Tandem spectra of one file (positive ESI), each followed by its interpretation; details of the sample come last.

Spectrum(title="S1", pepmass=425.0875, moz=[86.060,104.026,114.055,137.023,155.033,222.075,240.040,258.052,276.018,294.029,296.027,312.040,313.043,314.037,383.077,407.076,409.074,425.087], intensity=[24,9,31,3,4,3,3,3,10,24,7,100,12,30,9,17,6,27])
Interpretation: [M+H]+ of C16H22Cl2N2O7; best candidate, uncertain: CC(=O)NC(C)C(=O)NC1C2C(=C(O)CC(O)C2O)C(=O)OC1(C)C(Cl)Cl. Confidence 0.57. Eluted at 248 s.
Assigned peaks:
  425.087 precursor
  407.076 C16H21Cl2N2O6+
  383.077 C14H21Cl2N2O6+
  312.040 C11H16Cl2NO5+
  294.029 C11H14Cl2NO4+
  276.018 C11H12Cl2NO3+
  114.055 C5H8NO2+
  104.026 C4H7ClN+
  86.060 C4H8NO+
Structure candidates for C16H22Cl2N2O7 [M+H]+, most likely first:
  CC(=O)NC(C)C(=O)NC1C2C(=C(O)CC(O)C2O)C(=O)OC1(C)C(Cl)Cl: 57%
  none of these: 43%

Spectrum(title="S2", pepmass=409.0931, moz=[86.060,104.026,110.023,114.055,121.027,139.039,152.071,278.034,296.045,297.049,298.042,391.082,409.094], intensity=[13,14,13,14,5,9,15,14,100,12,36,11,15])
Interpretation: Ion C16H23Cl2N2O6+, likely [M+H]+ of C16H22Cl2N2O6; structure open. Confidence 0.90. Eluted at 253 s.
Assigned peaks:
  409.094 precursor
  391.082 C16H21Cl2N2O5+
  296.045 C11H16Cl2NO4+
  278.034 C11H14Cl2NO3+
  139.039 C7H7O3+
  114.055 C5H8NO2+
  110.023 C5H4NO2+
  104.026 C4H7ClN+
  86.060 C4H8NO+
Structure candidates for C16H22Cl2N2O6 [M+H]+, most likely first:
  CC(=O)NC(C)C(=O)NC1C2CC(O)CC(O)=C2C(=O)OC1(C)C(Cl)Cl (in silico): 18%
  none of these: 82%

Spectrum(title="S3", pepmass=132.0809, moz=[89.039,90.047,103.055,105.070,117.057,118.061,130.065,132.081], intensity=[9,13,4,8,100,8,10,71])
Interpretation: Composition C9H10N+; not identified further. This scan alone may not settle the call. Confidence 0.98. Eluted at 373 s.
Assigned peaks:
  132.081 precursor
  117.057 C8H7N+•
  105.070 C8H9+
  90.047 C7H6+•
  89.039 C7H5+

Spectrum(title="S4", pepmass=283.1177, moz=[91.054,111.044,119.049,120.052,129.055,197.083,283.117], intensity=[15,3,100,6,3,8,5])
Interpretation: Formula candidates: C14H19O6+, score 0.67. The first would be C14H18O6 as [M+H]+. Under C14H19O6+: fragments: 119.049 C8H7O+, 91.054 C7H7+. Eluted at 485 s.

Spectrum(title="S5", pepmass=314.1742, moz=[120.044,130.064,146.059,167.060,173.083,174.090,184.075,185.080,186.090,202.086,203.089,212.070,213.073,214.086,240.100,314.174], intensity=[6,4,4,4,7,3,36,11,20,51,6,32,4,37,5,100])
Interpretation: Formula candidates: C19H24NO3+, score 0.90. Under C19H24NO3+: fragment formulas: 214.086 C13H12NO2+, 212.070 C13H10NO2+, 202.086 C12H12NO2+, 184.075 C12H10NO+, 120.044 C7H6NO+. Eluted at 549 s.

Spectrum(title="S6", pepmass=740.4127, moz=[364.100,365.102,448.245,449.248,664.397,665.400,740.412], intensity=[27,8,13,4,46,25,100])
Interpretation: Formula candidates: C43H59NNaO8+, score 0.14. Eluted at 551 s.

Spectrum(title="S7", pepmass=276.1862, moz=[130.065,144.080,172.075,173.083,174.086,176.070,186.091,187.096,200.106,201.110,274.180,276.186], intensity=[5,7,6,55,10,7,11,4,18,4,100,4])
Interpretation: No confident match or formula. Eluted at 565 s.

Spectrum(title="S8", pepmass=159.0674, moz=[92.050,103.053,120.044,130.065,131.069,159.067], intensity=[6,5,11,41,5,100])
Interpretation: Fragments with one fitting formula: 130.065 C9H8N+, 92.050 C6H6N+. Commonly read as 130.065 (indole methylene), though other structures fit. Eluted at 576 s.

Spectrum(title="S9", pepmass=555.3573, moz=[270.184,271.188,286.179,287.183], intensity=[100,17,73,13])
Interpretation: Formula candidates: C28H51N4O5S+, score 0.21. Eluted at 577 s.

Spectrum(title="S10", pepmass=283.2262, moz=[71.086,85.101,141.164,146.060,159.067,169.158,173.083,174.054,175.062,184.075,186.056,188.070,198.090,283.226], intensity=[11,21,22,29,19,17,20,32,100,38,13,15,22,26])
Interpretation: Fragments with one fitting formula: 141.164 C10H21+, 85.101 C6H13+, 71.086 C5H11+. Eluted at 616 s.

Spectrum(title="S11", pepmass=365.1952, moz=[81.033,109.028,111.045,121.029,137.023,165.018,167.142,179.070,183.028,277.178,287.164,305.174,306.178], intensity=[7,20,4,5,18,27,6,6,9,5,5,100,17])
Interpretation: Ion C20H29O6+, likely [M+H]+ of C20H28O6; structure open. Confidence 0.90. Eluted at 617 s.
Assigned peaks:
  305.174 C18H25O4+
  287.164 C18H23O3+
  183.028 C8H7O5+
  179.070 C10H11O3+
  167.142 C11H19O+
  165.018 C8H5O4+
  137.023 C7H5O3+
  121.029 C7H5O2+
  111.045 C6H7O2+
  109.028 C6H5O2+
  81.033 C5H5O+

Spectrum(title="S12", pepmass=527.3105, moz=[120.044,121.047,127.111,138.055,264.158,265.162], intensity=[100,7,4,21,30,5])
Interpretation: Ion formula probably C30H43N2O6+. Confidence 0.81. Eluted at 623 s.
Assigned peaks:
  264.158 C15H22NO3+
  138.055 C7H8NO2+
  127.111 C8H15O+
  120.044 C7H6NO+
Structure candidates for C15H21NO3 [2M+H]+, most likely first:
  N-octanoylanthranilic acid, CCCCCCCC(=O)Nc1ccccc1C(=O)O: 26%
  octanoyl 2-aminobenzoate, CCCCCCCC(=O)OC(=O)c1ccccc1N: 5%
  none of these: 69%

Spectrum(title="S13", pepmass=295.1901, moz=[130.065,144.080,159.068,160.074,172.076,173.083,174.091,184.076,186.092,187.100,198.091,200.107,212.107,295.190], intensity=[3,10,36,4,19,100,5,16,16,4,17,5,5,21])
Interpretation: Composition C17H27O4+; not identified further. This scan alone may not settle the call. Much of the strong signal is not assigned to this ion. Eluted at 673 s.

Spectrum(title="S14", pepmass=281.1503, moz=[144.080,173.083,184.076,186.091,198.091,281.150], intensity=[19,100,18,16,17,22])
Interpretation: Fragments with one fitting formula: 144.080 C10H10N+. Formula candidates: C14H21N2O4+, score 0.19. Eluted at 709 s.

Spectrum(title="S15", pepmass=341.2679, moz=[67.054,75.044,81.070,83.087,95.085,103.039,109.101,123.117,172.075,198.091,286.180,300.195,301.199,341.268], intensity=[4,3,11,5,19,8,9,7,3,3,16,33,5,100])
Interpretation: Composition C20H37O4+; not identified further. Eluted at 723 s.

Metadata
Sample origin: Burkholderia
Acquired on: impact
This injection: strain: Burkholderia multivorans CF-1; extract: ethyl acetate; time: 24 h; medium: LB
Project: Burkholderia trimethoprim LB
